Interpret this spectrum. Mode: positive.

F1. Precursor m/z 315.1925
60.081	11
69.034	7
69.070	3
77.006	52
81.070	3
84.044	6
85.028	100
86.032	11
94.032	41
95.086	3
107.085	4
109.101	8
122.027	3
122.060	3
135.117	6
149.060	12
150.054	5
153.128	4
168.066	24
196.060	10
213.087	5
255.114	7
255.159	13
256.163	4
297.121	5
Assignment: Small ions: 168.066 C8H10NO3+, 135.117 C10H15+, 109.101 C8H13+, 85.028 C4H5O2+, 84.044 C4H6NO+, 69.034 C4H5O+, 60.081 C3H10N+. Formula: undetermined. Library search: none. Observed at 4.0 min.

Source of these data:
Organism: Homo sapiens
MS platform: Q Exactive
Study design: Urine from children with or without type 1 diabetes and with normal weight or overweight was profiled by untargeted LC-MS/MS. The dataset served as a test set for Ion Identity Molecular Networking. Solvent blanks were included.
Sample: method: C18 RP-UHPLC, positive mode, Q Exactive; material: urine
Project: IIN - Seed Urine Data
Repository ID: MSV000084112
